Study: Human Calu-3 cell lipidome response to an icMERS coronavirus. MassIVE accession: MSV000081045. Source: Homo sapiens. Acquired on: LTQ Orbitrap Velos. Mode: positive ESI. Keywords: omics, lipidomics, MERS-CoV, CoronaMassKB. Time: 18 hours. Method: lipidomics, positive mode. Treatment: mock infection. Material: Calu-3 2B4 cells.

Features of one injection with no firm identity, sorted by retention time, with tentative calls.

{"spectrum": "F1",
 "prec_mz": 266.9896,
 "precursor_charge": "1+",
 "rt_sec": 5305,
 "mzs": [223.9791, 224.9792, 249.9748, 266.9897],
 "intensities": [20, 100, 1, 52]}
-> Reads as inorganic or metal-containing ion.

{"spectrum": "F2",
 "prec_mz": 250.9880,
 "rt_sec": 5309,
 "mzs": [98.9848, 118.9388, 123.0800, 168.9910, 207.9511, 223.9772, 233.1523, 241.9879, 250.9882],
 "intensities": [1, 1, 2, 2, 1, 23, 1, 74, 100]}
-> Reads as inorganic or metal-containing ion.

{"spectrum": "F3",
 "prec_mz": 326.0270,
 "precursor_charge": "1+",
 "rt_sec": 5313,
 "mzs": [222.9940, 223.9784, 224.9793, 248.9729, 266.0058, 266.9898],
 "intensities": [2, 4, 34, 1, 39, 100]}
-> Precursor loses C2H4O2 to 266.0058. Candidate ion formulas, none certain: C14H7F3NO5+ 0.35; C12H12N3O4S2+ 0.12. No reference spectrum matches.

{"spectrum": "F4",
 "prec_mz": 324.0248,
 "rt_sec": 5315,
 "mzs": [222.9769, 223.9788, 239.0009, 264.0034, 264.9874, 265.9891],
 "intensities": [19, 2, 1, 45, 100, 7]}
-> Precursor loses C2H4O2 to 264.0034. Candidate ion formulas, none certain: C8H16KNO8P+ 0.39. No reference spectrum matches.

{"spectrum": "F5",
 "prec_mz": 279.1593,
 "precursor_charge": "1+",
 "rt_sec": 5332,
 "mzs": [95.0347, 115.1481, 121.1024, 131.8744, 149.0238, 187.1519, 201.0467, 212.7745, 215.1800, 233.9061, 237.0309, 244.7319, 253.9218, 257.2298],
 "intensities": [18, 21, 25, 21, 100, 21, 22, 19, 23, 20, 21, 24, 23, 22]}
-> Ion C16H23O4+, likely [M+H]+ of C16H22O4; structure open.

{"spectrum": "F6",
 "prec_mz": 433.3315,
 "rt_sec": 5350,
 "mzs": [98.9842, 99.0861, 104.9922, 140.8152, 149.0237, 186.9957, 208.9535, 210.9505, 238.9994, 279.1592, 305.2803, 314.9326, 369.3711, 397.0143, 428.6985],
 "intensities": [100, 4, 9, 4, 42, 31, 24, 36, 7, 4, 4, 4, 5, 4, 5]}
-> Ion formula probably C27H45O4+. This scan alone may not settle the call. Some main peaks are unassigned, so the spectrum may be mixed.

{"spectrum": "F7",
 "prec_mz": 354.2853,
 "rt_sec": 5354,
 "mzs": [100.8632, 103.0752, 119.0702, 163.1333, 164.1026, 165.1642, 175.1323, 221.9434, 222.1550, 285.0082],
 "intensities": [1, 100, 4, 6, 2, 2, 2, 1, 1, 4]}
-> Ion formula probably C17H40NO6+.
Ranked candidates for C17H36O6 [M+NH4]+: CCCCOCCOCCOCOCCOCCOCCCC, p=0.47; not listed, p=0.53
Peak formulas, by exact mass: 103.0752: C5H11O2+; 119.0702: C5H11O3+; 163.1333: C8H19O3+

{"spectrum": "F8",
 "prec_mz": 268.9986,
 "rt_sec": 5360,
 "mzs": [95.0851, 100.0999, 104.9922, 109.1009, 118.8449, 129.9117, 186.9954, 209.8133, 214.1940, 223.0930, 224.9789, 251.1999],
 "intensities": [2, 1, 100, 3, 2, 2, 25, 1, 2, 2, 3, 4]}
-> Reads as salt cluster ion (C6H9O6Na4+).

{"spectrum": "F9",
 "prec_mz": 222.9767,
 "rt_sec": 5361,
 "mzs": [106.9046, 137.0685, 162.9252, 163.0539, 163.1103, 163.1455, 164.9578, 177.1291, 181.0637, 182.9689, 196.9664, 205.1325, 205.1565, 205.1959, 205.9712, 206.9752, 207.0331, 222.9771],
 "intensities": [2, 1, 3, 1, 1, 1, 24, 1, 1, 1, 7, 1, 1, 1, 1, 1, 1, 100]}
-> Reads as inorganic or metal-containing ion.

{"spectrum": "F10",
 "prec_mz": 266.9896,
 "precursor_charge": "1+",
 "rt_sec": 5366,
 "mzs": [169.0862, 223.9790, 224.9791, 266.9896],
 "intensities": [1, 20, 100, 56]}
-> Reads as inorganic or metal-containing ion.

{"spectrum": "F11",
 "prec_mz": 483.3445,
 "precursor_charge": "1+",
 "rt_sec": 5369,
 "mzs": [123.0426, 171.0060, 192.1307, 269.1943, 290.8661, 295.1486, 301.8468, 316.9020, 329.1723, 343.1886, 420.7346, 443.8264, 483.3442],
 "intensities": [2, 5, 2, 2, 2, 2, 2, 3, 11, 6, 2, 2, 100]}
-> Ion formula probably C29H48NaO4+.
Ranked candidates for C29H48O4 [M+Na]+: 1-O-decyl 2-O-undecyl benzene-1,2-dicarboxylate, CCCCCCCCCCCOC(=O)c1ccccc1C(=O)OCCCCCCCCCC, p=0.13; 1-O-decyl 2-O-(9-methyldecyl) benzene-1,2-dicarboxylate, CCCCCCCCCCOC(=O)c1ccccc1C(=O)OCCCCCCCCC(C)C, p=0.08; 2-O-(8-methylnonyl) 1-O-undecyl benzene-1,2-dicarboxylate, CCCCCCCCCCCOC(=O)c1ccccc1C(=O)OCCCCCCCC(C)C, p=0.06; CC(C)CCCCCCCCOC(=O)c1ccccc1C(=O)OCCCCCCCC(C)C, p=0.06; 2-O-decan-2-yl 1-O-undecyl benzene-1,2-dicarboxylate, CCCCCCCCCCCOC(=O)c1ccccc1C(=O)OC(C)CCCCCCCC, p=0.05; not listed, p=0.62
Peak formulas, by exact mass: 123.0426: C5H8NaO2+; 329.1723: C18H26NaO4+; 343.1886: C19H28NaO4+; 483.3442: precursor

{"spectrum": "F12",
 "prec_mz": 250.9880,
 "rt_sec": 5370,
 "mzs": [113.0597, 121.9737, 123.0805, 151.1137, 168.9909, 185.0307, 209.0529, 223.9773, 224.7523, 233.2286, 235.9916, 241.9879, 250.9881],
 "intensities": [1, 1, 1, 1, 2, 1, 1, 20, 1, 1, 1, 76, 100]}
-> Reads as inorganic or metal-containing ion.

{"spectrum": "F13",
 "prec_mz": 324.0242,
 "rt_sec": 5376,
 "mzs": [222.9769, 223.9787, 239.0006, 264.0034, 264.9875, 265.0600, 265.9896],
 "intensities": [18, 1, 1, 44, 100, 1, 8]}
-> Precursor loses C2H4O2 to 264.0034. Candidate ion formulas, none certain: C8H16KNO8P+ 0.45. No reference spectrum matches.

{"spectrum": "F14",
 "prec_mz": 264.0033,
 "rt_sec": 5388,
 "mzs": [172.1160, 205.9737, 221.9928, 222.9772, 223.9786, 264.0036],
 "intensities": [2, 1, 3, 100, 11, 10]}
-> Reads as inorganic or metal-containing ion.

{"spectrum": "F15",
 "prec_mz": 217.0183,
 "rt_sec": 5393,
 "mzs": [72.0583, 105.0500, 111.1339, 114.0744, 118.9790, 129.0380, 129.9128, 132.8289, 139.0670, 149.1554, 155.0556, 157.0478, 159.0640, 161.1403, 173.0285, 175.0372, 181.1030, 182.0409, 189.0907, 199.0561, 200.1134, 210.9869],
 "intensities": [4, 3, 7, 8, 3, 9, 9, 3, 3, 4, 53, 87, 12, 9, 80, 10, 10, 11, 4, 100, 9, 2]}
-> Precursor loses CO2 to 173.0285. No confident formula. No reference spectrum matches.
